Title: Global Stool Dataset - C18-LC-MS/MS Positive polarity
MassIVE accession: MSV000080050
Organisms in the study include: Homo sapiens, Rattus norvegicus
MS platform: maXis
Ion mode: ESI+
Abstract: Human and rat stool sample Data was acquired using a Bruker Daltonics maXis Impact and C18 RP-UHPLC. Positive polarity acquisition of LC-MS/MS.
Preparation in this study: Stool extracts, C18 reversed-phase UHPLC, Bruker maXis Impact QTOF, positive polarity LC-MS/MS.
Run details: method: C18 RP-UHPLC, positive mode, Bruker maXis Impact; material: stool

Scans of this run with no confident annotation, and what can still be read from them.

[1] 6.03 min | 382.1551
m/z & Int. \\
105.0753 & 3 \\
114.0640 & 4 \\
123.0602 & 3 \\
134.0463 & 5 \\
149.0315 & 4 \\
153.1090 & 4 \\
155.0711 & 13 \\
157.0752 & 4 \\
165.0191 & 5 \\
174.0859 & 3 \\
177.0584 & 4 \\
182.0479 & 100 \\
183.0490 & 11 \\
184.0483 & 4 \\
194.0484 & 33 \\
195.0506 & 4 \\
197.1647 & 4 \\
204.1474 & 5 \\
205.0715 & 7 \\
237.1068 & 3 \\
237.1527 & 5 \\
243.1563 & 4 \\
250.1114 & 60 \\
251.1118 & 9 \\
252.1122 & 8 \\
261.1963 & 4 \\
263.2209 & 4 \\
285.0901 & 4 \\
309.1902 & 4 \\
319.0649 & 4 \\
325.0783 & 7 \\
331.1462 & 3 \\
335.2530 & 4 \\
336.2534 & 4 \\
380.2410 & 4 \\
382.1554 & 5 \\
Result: Likely formula C16H23N5O4S ([M+H]+, ion C16H24N5O4S+). Likely class: Purine nucleosides. Estimated probability 0.74.
Annotated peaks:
- 134.0463: C5H4N5+
- 155.0711: C8H11O3+
- 165.0191: C8H5O4+
- 177.0584: C7H13O3S+
- 205.0715: C9H9N4O2+
- 250.1114: C11H16N5S+
- 382.1554: C16H24N5O4S+ precursor
Possible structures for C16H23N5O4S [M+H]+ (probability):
- CSc1nc(NCC=C(C)C)c2ncn(C3OC(CO)C(O)C3O)c2n1 (48%)
- C=C(C)CCNc1nc(SC)nc2c1ncn2C1OC(CO)C(O)C1O (6%)
- other (46%)

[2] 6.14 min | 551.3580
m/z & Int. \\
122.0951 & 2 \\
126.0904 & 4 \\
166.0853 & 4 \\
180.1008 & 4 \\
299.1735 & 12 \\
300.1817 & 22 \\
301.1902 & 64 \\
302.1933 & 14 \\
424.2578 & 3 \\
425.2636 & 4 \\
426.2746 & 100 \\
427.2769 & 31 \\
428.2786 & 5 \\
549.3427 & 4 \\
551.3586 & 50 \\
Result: Best ion formula, uncertain: C32H47N4O4+. Estimated probability 0.50.
Annotated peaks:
- 180.1008: C10H14NO2+
- 299.1735: C18H23N2O2+
- 300.1817: C18H24N2O2+•
- 301.1902: C18H25N2O2+
- 426.2746: C25H36N3O3+
- 551.3586: C32H47N4O4+ precursor

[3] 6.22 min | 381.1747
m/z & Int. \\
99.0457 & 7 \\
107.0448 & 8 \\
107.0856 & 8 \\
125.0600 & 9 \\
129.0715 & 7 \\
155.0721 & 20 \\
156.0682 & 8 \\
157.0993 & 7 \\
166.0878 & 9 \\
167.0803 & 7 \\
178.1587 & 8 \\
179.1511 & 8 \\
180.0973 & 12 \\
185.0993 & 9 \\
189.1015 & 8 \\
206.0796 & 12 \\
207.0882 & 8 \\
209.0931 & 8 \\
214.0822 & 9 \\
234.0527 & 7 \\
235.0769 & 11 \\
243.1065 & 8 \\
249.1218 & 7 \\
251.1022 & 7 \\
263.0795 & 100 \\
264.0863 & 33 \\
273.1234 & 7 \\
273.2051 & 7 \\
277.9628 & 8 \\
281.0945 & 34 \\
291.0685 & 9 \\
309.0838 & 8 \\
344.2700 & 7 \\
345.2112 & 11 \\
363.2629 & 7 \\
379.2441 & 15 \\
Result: Best ion formula, uncertain: C16H29O10+. The call may need more than this one scan. Much of the strong signal is not assigned to this ion.

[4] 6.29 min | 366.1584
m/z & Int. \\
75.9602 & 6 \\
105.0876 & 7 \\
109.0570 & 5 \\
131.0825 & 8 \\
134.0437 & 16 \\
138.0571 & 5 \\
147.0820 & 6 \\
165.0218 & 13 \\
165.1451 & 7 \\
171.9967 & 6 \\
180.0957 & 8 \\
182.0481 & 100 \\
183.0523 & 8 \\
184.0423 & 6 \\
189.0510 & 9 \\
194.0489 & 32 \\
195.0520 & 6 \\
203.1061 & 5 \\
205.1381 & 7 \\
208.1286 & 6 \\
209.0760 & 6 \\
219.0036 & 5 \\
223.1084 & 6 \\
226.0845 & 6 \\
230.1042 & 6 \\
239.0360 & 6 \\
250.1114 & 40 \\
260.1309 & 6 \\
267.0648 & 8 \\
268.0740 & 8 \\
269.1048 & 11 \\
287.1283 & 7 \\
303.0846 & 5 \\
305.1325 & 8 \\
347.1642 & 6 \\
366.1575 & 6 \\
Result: Likely formula C16H23N5O3S ([M+H]+, ion C16H24N5O3S+). Likely class: Purine nucleosides. A better scan would help confirm this. Estimated probability 0.86.
Annotated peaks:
- 131.0825: C5H11N2O2+
- 165.0218: C6H5N4S+
- 182.0481: C6H8N5S+
- 184.0423: C8H10NO2S+
- 194.0489: C7H8N5S+
- 203.1061: C13H15O2+
- 223.1084: C11H15N2O3+
- 226.0845: C14H12NO2+
- 230.1042: C11H12N5O+
- 250.1114: C11H16N5S+
- 260.1309: C12H22NO3S+
- 268.0740: C11H14N3O3S+ loss of C5H10N2
- 366.1575: C16H24N5O3S+ precursor
Possible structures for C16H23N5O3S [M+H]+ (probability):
- CSc1nc(NCC=C(C)C)c2ncn(C3CC(O)C(CO)O3)c2n1 (in silico) (15%)
- other (85%)

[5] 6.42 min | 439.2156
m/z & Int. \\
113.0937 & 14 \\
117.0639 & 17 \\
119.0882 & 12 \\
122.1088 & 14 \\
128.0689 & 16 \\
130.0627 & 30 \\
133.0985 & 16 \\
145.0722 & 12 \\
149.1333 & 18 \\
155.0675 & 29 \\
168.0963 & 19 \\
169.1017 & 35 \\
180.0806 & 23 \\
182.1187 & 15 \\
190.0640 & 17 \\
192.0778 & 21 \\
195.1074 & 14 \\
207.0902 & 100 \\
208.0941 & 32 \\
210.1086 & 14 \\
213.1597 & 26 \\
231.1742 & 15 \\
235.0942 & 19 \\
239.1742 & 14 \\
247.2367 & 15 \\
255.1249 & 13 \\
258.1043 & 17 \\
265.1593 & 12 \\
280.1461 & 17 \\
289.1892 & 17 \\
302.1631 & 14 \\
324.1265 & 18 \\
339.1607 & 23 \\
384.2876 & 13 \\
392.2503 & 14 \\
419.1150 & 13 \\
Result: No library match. Formula: undetermined. Fragments with one fitting formula: 169.1017 C13H13+, 149.1333 C11H17+.

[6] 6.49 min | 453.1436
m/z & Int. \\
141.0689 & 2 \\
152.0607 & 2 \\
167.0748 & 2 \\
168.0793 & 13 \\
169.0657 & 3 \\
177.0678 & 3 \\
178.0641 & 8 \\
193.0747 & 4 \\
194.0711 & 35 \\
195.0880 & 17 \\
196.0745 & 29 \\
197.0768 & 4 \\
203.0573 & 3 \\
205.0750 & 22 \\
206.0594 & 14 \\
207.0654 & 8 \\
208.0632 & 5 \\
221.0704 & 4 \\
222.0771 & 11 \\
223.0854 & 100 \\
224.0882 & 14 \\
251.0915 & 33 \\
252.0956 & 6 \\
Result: Tentatively CCCCc1nc(Cl)c(C(=O)O)n1Cc1ccc(-c2ccc(O)cc2-c2nn[nH]n2)cc1 or a related isomer (C22H21ClN6O3, [M+H]+). Likely class: Benzene and substituted derivatives. Estimated probability 0.52.
Annotated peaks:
- 178.0641: C13H8N+
- 194.0711: C12H8N3+
- 206.0594: C14H8NO+
- 208.0632: C10H11ClN3+
- 221.0704: C14H9N2O+
- 222.0771: C12H8N5+
Possible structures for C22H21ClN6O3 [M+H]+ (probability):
- CCCCc1nc(Cl)c(C(=O)O)n1Cc1ccc(-c2ccccc2-c2nn[nH]n2)c(O)c1 (in silico) (9%)
- CCCCc1nc(Cl)c(C(=O)O)n1Cc1ccc(-c2ccc(O)cc2-c2nn[nH]n2)cc1 (8%)
- CCCCc1nc(Cl)c(C(=O)O)n1Cc1ccc(-c2cc(O)ccc2-c2nn[nH]n2)cc1 (in silico) (4%)
- other (79%)

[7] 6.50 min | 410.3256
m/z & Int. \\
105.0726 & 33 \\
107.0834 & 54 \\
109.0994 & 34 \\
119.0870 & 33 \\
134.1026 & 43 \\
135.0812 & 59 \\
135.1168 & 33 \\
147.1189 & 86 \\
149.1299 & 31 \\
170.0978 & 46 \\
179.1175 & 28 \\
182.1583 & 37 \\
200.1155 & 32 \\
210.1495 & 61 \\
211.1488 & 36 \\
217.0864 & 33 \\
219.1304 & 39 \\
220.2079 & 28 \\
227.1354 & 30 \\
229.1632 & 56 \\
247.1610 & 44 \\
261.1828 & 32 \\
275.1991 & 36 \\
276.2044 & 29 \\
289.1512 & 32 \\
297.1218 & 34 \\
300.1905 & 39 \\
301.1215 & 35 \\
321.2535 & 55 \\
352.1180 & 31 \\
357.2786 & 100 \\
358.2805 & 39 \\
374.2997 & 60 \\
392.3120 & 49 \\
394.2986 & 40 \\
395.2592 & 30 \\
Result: Ion formula C24H44NO4+; adduct and structure open. Much of the strong signal is not assigned to this ion.

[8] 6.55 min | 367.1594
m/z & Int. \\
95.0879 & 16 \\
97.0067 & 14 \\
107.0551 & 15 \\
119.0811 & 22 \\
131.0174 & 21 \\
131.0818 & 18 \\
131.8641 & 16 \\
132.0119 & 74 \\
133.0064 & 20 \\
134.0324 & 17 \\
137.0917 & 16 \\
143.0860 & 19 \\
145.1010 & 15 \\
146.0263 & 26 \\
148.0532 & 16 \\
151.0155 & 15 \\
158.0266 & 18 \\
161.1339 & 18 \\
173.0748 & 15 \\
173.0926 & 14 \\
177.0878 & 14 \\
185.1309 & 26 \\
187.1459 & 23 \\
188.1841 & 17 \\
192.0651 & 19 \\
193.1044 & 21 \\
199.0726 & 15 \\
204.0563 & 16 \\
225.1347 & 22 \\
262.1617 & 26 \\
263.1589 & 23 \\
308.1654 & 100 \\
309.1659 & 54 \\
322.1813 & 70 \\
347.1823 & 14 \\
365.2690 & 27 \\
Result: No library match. Formula: undetermined. Fragments with one fitting formula: 145.1010 C11H13+, 143.0860 C11H11+.

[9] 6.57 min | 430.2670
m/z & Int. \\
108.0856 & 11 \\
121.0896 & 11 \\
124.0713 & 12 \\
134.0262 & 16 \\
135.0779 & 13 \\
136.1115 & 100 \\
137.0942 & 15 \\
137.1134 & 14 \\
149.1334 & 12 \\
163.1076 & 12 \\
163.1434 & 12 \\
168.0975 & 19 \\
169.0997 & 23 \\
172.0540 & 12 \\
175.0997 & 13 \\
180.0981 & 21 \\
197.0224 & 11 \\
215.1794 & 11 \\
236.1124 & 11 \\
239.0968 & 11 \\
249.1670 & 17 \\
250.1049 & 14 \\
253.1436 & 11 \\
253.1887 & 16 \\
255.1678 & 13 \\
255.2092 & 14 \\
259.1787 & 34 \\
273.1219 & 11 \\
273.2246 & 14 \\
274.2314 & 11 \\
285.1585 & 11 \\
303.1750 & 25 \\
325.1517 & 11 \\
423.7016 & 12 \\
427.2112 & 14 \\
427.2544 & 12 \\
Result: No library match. Formula: undetermined. Fragments with one fitting formula: 163.1434 C7H19N2O2+, 149.1334 C11H17+, 136.1115 C9H14N+.

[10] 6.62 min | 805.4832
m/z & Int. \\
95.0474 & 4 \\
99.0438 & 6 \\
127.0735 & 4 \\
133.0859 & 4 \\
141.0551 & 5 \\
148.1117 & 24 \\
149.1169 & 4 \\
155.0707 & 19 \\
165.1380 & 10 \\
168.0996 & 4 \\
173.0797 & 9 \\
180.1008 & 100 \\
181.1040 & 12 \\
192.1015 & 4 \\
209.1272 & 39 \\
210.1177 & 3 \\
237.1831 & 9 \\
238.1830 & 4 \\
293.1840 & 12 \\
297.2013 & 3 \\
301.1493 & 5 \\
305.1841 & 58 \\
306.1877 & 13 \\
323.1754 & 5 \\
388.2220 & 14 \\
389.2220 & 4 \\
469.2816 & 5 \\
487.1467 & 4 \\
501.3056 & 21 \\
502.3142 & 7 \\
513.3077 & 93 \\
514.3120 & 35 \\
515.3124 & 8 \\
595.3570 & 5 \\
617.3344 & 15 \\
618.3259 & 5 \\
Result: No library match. Formula: undetermined. Fragments with one fitting formula: 165.1380 C10H17N2+, 155.0707 C8H11O3+, 148.1117 C10H14N+.

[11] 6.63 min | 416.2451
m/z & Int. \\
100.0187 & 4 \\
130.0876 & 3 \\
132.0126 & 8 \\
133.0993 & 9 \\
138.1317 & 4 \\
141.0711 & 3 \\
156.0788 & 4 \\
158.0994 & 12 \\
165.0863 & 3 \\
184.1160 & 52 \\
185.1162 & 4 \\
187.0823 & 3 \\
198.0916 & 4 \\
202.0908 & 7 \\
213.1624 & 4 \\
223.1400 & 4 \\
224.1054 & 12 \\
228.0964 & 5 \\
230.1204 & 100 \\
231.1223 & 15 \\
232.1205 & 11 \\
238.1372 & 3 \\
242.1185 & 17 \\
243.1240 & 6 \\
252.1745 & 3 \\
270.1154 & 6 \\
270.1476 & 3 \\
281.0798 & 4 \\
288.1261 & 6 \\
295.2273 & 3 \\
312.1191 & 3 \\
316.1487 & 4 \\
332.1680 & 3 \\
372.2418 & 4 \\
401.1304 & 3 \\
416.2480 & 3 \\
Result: Best ion formula, uncertain: C21H38NO5S+. A better scan would help confirm this. Estimated probability 0.68.
Annotated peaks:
- 158.0994: C8H16NS+
- 184.1160: C10H18NS+
- 202.0908: C9H16NO2S+
- 213.1624: C16H21+
- 224.1054: C15H14NO+
- 230.1204: C11H20NO2S+
- 270.1154: C13H20NO3S+
- 288.1261: C13H22NO4S+
- 416.2480: C21H38NO5S+ precursor

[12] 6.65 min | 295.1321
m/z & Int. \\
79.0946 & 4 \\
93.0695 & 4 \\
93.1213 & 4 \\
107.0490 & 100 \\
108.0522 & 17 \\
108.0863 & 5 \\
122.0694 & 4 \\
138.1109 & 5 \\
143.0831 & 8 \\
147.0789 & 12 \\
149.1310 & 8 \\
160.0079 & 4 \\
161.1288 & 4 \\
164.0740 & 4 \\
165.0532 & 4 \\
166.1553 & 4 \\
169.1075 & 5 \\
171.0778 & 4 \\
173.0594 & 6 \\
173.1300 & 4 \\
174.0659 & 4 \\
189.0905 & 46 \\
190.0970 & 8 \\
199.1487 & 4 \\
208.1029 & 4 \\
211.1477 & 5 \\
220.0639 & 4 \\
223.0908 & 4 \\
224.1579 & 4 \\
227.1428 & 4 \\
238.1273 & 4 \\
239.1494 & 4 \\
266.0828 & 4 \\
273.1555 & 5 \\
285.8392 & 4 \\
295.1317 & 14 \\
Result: Likely formula C19H18O3 ([M+H]+, ion C19H19O3+). Estimated probability 0.80.
Annotated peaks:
- 107.0490: C7H7O+
- 165.0532: C9H9O3+
- 173.0594: C11H9O2+
- 189.0905: C12H13O2+
- 211.1477: C16H19+ loss of C3O3
- 295.1317: C19H19O3+ precursor
Possible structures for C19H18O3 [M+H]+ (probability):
- 1,7-bis(4-hydroxyphenyl)hepta-4E-6E-dien-3-one, O=C(C=CC=Cc1ccc(O)cc1)CCc1ccc(O)cc1 (21%)
- Phenylnannolone C, CCC(C=Cc1cccc(=O)o1)=CC=Cc1ccc(O)cc1 (4%)
- other (75%)

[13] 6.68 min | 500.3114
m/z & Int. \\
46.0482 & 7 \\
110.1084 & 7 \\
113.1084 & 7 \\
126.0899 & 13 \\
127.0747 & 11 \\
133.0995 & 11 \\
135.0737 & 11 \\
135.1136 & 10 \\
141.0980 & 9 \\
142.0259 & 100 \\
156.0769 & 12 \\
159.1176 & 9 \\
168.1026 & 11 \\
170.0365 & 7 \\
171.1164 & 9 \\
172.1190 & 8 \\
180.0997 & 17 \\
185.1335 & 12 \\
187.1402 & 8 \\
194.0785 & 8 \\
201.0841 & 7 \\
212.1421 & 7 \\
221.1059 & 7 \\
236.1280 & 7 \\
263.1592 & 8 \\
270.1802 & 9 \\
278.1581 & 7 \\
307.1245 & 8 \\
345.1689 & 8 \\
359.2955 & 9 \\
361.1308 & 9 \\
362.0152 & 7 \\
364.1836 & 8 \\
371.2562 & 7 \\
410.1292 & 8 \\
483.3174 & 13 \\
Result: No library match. Formula: undetermined. Fragments with one fitting formula: 171.1164 C13H15+, 159.1176 C12H15+.

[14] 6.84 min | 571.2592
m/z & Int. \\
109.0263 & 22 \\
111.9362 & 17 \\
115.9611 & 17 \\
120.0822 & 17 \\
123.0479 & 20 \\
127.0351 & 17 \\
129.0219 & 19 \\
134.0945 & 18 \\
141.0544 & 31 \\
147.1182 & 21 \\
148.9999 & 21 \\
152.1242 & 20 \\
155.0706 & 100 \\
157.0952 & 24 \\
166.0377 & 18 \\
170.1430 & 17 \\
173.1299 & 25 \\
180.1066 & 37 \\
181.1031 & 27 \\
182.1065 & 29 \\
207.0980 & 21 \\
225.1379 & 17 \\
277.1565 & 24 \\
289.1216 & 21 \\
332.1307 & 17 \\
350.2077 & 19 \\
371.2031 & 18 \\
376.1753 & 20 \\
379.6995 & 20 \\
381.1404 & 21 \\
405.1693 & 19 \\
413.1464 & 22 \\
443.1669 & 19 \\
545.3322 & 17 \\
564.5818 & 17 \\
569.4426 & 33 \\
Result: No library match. Formula: undetermined. Fragments with one fitting formula: 155.0706 C8H11O3+.

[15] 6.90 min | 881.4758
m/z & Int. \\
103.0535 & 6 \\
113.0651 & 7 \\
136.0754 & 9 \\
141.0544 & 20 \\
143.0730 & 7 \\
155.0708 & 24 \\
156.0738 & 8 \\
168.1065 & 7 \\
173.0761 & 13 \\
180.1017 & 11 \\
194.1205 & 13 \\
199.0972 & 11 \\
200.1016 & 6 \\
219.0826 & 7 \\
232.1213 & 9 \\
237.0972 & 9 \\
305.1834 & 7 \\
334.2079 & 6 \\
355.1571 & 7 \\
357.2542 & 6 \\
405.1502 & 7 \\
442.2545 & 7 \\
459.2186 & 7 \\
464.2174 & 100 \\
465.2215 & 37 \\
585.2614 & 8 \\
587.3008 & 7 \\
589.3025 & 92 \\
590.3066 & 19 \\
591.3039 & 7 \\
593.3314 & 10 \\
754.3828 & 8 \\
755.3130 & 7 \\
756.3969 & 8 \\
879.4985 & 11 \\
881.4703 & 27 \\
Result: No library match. Formula: undetermined. Fragments with one fitting formula: 155.0708 C8H11O3+, 103.0535 C8H7+.

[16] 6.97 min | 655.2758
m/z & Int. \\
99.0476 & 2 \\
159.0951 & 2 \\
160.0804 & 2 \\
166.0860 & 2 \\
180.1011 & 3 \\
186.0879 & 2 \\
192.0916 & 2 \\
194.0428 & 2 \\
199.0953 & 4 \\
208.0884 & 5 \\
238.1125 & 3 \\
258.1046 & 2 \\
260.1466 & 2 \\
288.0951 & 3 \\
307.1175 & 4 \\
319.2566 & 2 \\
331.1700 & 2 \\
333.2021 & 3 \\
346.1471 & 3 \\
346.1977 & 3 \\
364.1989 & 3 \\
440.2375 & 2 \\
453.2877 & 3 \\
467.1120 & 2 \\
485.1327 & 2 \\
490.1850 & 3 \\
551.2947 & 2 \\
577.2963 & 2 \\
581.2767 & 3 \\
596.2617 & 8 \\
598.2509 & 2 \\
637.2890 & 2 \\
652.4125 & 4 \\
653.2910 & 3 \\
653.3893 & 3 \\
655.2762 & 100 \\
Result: Best ion formula, uncertain: C36H39N4O8+. Estimated probability 0.53.
Annotated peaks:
- 166.0860: C9H12NO2+
- 180.1011: C10H14NO2+
- 186.0879: C7H12N3O3+
- 192.0916: C15H12+•
- 199.0953: C10H15O4+
- 208.0884: C15H12O+•
- 288.0951: C11H16N2O7+•
- 331.1700: C23H23O2+
- 346.1977: C15H28N3O6+
- 467.1120: C28H19O7+
- 485.1327: C27H21N2O7+
- 490.1850: C28H28NO7+
- 581.2767: C34H37N4O5+ loss of C2H2O3
- 598.2509: C34H36N3O7+ loss of C2H3NO
- 655.2762: C36H39N4O8+ precursor
